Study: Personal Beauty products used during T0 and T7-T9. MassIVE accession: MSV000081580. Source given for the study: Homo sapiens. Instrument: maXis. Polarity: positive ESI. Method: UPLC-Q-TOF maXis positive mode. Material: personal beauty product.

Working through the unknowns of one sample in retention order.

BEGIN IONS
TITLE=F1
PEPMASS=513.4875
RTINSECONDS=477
79.028 5
81.070 16 C6H9+
95.084 7 C7H11+
96.087 6
97.098 5
97.113 6
99.117 7 C7H15+
109.101 13 C8H13+
123.119 5
125.131 7 C9H17+
173.148 6
187.168 7 C11H23O2+
221.231 8
222.021 6
239.238 100 C16H31O+
240.238 16
240.289 6
241.038 5
252.047 6
257.247 46 C16H33O2+
258.251 11
275.259 15 C16H35O3+
276.260 16
311.288 5
409.319 6
465.486 6
499.334 5
510.520 5
END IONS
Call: Ion formula probably C32H65O4+. (p = 0.78)

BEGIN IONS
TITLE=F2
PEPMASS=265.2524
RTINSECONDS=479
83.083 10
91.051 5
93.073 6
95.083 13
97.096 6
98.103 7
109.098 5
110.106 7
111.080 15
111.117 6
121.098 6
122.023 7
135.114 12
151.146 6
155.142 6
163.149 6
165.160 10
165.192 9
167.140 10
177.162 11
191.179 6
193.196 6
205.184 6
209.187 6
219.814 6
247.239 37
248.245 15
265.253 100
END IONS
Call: The ion is C18H33O+.

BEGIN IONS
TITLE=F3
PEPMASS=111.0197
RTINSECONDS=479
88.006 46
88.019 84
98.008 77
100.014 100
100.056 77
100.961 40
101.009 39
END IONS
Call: Ion formula probably C2H8O3P+. A better scan would help confirm this. Some main peaks are unassigned, so the spectrum may be mixed.

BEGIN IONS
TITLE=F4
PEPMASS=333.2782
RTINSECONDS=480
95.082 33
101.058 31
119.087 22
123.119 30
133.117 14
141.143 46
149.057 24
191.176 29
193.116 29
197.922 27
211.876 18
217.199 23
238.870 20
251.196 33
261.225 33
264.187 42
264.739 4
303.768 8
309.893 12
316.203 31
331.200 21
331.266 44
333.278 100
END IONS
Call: The ion is C22H37O2+. A better scan would help confirm this. Some main peaks are unassigned, so the spectrum may be mixed.

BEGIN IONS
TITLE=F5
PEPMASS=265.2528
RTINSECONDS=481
79.055 3 C6H7+
83.086 4 C6H11+
95.085 15 C7H11+
95.101 3
96.089 3
97.063 3
97.101 6 C7H13+
107.087 6 C8H11+
109.101 13 C8H13+
111.116 6 C8H15+
113.092 4
121.103 11
123.117 6 C9H15+
125.131 4
135.117 10 C10H15+
137.131 4 C10H17+
149.130 14
151.149 4 C11H19+
155.137 3
163.149 3 C12H19+
177.161 4
191.186 4
195.088 3
216.134 3
243.030 3
247.243 41 C18H31+
248.245 6
265.254 100 C18H33O+ precursor
END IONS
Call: Ion C18H33O+, likely [M+H-H2O]+ of C18H34O2; structure open. Class: Fatty Acyls. (p = 0.79)

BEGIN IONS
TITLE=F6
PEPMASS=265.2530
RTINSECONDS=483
81.068 2
83.085 2 C6H11+
93.074 3
95.086 4 C7H11+
97.066 2 C6H9O+
97.101 6 C7H13+
107.085 4 C8H11+
107.104 2
109.101 8 C8H13+
111.115 6
119.867 2
121.100 6 C9H13+
122.104 2
123.114 4
125.094 3
135.116 8 C10H15+
137.134 4 C10H17+
149.132 6 C11H17+
157.115 2
163.146 3
163.153 2
163.163 2
177.165 5 C13H21+
181.195 2 C13H25+
191.176 4
212.038 3
247.243 15 C18H31+
265.253 100 C18H33O+ precursor
END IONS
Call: Ion C18H33O+, likely [M+H-H2O]+ of C18H34O2; structure open. Class: Fatty Acyls. (p = 0.79)

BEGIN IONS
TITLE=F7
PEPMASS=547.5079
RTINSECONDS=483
81.070 9 C6H9+
83.084 12
91.055 10 C7H7+
97.103 11
109.102 20 C8H13+
113.096 10 C7H13O+
137.115 12
139.145 8
149.129 9
151.149 9
163.145 8
195.180 21
245.229 9
247.249 10
263.238 9 C18H31O+
265.252 47 C18H33O+
291.314 13
299.253 9
328.308 9
389.346 8
399.191 11
401.374 9 C28H49O+
511.479 17
523.406 10
529.496 100 C36H65O2+
530.497 25
531.512 9
547.505 40 C36H67O3+ precursor
END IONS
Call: Ion formula probably C36H67O3+. (p = 0.57)

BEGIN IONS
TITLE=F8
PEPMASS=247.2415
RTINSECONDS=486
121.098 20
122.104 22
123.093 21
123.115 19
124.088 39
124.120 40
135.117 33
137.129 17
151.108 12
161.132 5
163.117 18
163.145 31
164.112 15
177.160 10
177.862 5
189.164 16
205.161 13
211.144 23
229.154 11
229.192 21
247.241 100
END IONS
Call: The ion is C18H31+. A better scan would help confirm this. Some main peaks are unassigned, so the spectrum may be mixed.

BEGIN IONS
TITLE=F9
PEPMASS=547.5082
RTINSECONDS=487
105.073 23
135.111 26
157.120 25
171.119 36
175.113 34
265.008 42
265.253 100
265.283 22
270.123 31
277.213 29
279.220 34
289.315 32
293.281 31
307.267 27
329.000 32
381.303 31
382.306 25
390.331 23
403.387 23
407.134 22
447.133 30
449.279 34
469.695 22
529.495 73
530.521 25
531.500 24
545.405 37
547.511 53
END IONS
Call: Ion formula probably C36H67O3+. Some main peaks are unassigned, so the spectrum may be mixed.

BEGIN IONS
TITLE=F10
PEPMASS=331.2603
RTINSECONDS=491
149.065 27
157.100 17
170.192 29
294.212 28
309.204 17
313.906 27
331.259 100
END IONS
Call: The ion is C20H36NaO2+. Another ion of the same compound would help confirm this.

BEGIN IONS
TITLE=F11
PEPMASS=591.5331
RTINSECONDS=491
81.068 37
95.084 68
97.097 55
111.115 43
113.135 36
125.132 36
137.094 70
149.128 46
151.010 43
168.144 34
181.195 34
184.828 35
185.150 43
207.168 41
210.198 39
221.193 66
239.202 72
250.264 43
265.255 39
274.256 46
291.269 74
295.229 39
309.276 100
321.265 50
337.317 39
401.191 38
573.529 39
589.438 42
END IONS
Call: Ion formula probably C38H71O4+. Some main peaks are unassigned, so the spectrum may be mixed.

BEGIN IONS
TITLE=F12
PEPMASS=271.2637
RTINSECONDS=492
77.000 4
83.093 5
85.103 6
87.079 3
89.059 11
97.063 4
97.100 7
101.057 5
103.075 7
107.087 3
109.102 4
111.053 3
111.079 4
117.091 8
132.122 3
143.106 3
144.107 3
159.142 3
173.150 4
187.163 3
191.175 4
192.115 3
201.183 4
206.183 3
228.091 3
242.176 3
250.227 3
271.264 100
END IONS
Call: The ion is C17H35O2+.

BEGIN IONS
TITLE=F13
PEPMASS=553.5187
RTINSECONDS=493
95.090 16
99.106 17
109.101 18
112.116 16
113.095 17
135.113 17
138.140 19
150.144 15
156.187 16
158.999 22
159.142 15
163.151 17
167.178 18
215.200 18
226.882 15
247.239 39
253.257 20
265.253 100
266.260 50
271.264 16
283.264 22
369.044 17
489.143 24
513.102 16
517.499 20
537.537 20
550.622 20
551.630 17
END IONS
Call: Ion formula probably C35H69O4+. Some main peaks are unassigned, so the spectrum may be mixed.

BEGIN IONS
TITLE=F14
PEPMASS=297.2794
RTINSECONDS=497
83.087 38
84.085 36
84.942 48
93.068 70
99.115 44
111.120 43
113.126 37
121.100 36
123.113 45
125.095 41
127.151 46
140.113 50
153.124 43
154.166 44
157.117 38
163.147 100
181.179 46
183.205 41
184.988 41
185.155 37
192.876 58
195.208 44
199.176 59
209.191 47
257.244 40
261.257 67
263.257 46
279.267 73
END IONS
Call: The ion is C19H37O2+. Some main peaks are unassigned, so the spectrum may be mixed.

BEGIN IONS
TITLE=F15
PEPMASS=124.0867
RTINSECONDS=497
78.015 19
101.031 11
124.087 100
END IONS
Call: Ion formula probably C6H10N3+. A better scan would help confirm this.

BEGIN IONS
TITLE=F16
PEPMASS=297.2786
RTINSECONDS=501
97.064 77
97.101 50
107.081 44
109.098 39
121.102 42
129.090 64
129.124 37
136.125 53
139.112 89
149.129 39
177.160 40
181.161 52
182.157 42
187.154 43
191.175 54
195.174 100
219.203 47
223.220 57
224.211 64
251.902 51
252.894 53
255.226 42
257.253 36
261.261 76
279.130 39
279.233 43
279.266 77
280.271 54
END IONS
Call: The ion is C19H37O2+. Some main peaks are unassigned, so the spectrum may be mixed.

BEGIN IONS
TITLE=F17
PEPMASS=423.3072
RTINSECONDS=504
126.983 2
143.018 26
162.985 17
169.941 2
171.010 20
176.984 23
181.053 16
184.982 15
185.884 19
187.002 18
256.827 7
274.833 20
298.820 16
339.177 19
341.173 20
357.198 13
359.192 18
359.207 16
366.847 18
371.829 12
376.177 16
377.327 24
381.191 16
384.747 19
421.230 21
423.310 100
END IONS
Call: The ion is C23H44NaO5+. Another ion of the same compound would help confirm this. Some main peaks are unassigned, so the spectrum may be mixed.

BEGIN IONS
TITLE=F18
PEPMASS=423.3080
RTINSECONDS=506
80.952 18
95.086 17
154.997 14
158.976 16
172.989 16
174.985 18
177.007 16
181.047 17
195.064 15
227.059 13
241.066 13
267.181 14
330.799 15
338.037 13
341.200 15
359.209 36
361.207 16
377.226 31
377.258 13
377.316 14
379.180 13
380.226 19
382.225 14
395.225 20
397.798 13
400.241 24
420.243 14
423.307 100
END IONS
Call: Ion formula probably C23H44NaO5+. Another ion of the same compound would help confirm this. Some main peaks are unassigned, so the spectrum may be mixed.

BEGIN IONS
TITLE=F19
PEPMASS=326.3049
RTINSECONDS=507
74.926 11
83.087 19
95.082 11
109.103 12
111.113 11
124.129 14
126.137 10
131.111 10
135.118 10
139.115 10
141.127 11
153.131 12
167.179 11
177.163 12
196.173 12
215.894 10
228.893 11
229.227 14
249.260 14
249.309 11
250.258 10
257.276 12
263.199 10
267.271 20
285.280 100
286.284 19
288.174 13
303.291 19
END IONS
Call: Ion formula probably C20H40NO2+. Some main peaks are unassigned, so the spectrum may be mixed.
